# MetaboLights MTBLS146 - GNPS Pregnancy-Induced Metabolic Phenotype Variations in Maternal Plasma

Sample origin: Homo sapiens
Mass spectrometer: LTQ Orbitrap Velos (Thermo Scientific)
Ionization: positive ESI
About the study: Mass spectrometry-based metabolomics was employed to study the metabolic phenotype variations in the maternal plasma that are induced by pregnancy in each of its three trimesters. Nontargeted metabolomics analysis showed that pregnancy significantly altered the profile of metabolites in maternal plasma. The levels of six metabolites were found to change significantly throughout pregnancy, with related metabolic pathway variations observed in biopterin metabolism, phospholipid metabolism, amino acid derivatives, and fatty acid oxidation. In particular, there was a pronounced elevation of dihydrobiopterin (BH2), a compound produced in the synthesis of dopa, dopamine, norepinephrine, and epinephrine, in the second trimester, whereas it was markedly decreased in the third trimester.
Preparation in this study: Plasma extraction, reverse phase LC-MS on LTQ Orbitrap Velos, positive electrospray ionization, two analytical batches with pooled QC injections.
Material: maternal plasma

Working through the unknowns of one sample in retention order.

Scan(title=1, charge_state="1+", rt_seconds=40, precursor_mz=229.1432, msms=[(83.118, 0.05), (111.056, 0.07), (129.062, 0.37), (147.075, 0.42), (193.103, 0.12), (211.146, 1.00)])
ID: Tentative composition C12H21O4+. This scan alone may not settle the call. Much of the strong signal is not assigned to this ion.

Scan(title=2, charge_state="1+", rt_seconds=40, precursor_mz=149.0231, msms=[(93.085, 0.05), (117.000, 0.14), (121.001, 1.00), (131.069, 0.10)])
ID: Tentative composition C8H5O3+. This scan alone may not settle the call. Much of the strong signal is not assigned to this ion.

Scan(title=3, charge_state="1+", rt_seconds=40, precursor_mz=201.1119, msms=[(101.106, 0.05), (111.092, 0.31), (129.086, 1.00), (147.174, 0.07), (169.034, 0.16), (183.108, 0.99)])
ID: Tentative composition C10H17O4+. This scan alone may not settle the call. Much of the strong signal is not assigned to this ion.

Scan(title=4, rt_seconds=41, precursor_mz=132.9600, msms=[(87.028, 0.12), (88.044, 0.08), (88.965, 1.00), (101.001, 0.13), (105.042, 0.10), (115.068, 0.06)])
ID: Reads as inorganic or metal-containing ion.

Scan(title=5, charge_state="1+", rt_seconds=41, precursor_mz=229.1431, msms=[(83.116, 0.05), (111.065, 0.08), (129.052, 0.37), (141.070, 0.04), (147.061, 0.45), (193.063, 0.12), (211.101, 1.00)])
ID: The ion is C12H21O4+. This scan alone may not settle the call. Much of the strong signal is not assigned to this ion.

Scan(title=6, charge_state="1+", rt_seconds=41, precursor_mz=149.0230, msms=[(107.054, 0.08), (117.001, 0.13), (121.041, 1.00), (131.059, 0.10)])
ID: Tentative composition C8H5O3+. This scan alone may not settle the call. Much of the strong signal is not assigned to this ion.

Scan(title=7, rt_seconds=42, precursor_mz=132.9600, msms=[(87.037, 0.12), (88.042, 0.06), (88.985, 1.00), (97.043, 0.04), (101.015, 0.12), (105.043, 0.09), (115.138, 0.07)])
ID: Reads as inorganic or metal-containing ion. This scan alone may not settle the call.

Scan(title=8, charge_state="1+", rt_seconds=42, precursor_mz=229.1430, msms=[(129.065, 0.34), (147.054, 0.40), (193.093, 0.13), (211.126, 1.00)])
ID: Tentative composition C12H21O4+. This scan alone may not settle the call. Much of the strong signal is not assigned to this ion.

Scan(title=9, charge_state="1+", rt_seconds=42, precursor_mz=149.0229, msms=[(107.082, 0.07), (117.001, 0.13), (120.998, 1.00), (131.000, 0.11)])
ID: Tentative composition C8H5O3+. This scan alone may not settle the call. Much of the strong signal is not assigned to this ion.

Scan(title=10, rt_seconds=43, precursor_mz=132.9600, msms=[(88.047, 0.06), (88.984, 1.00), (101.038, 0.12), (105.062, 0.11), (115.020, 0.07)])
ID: Reads as inorganic or metal-containing ion. This scan alone may not settle the call.

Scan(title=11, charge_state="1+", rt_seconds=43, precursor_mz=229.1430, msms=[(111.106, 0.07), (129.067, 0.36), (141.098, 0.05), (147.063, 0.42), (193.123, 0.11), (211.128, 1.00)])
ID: Tentative composition C12H21O4+. This scan alone may not settle the call. Much of the strong signal is not assigned to this ion.

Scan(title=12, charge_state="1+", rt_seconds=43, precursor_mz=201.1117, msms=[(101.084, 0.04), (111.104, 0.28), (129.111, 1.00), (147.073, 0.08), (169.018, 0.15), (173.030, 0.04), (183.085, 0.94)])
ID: Tentative composition C10H17O4+. This scan alone may not settle the call. Much of the strong signal is not assigned to this ion.

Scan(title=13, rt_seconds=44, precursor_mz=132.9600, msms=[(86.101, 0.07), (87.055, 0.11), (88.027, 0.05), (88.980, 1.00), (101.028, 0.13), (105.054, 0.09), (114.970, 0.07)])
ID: Reads as inorganic or metal-containing ion. This scan alone may not settle the call.

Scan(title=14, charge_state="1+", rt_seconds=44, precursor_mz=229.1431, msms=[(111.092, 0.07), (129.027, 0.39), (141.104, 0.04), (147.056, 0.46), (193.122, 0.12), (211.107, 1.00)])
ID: The ion is C12H21O4+. This scan alone may not settle the call. Much of the strong signal is not assigned to this ion.

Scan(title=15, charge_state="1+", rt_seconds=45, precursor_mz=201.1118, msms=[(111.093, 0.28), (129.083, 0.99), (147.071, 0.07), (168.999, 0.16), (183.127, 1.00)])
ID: Tentative composition C10H17O4+. This scan alone may not settle the call. Much of the strong signal is not assigned to this ion.

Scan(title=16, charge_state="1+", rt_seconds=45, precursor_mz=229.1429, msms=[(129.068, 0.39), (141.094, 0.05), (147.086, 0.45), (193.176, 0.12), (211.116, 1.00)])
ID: Tentative composition C12H21O4+. This scan alone may not settle the call. Much of the strong signal is not assigned to this ion.

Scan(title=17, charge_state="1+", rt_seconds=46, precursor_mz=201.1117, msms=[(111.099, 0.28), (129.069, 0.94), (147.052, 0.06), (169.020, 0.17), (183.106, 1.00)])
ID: Tentative composition C10H17O4+. This scan alone may not settle the call. Much of the strong signal is not assigned to this ion.

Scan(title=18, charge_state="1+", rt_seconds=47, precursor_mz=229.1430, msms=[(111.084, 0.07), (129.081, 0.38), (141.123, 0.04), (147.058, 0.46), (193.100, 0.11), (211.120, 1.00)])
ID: Tentative composition C12H21O4+. This scan alone may not settle the call. Much of the strong signal is not assigned to this ion.

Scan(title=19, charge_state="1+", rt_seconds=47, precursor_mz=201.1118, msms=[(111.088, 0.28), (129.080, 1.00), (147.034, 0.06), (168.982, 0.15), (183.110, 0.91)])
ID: Tentative composition C10H17O4+. This scan alone may not settle the call. Much of the strong signal is not assigned to this ion.

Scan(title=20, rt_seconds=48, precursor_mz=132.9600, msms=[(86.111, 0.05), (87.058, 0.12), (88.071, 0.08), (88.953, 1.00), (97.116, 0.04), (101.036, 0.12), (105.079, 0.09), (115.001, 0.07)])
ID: Reads as inorganic or metal-containing ion. This scan alone may not settle the call.

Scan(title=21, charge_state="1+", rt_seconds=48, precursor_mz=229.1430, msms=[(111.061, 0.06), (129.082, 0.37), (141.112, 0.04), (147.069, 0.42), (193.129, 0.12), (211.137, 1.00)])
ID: Tentative composition C12H21O4+. This scan alone may not settle the call. Much of the strong signal is not assigned to this ion.

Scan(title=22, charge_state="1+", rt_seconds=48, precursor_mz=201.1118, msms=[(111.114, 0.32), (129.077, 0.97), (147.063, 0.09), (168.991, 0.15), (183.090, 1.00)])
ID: Tentative composition C10H17O4+. This scan alone may not settle the call. Much of the strong signal is not assigned to this ion.

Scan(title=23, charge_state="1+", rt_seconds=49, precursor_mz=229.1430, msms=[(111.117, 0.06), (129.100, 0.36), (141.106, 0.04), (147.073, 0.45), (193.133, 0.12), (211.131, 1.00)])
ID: Tentative composition C12H21O4+. This scan alone may not settle the call.
Peaks: m/z 111.117 C8H15+; m/z 211.131 C12H19O3+

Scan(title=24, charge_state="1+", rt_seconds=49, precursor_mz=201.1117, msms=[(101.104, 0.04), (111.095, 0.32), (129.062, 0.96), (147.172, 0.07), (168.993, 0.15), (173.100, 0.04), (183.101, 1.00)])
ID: Tentative composition C10H17O4+. This scan alone may not settle the call. Much of the strong signal is not assigned to this ion.

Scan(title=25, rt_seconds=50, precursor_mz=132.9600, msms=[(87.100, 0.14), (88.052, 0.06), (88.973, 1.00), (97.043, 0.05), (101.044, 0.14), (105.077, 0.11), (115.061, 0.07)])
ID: Reads as inorganic or metal-containing ion. This scan alone may not settle the call.

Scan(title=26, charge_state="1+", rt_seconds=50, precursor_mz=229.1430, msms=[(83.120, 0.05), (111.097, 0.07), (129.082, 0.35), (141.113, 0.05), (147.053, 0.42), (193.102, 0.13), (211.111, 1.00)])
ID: The ion is C12H21O4+. This scan alone may not settle the call. Much of the strong signal is not assigned to this ion.

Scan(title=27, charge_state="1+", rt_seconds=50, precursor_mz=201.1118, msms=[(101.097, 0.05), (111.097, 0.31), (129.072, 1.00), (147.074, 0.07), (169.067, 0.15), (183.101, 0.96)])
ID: Tentative composition C10H17O4+. This scan alone may not settle the call. Much of the strong signal is not assigned to this ion.

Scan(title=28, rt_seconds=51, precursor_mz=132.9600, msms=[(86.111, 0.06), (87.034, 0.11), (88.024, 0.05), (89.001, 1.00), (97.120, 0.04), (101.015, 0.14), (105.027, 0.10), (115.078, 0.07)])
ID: Reads as inorganic or metal-containing ion. This scan alone may not settle the call.

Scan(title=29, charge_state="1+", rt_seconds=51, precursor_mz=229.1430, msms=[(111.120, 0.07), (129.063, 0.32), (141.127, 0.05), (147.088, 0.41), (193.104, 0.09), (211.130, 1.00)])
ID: Likely formula C12H20O4 ([M+H]+, ion C12H21O4+).
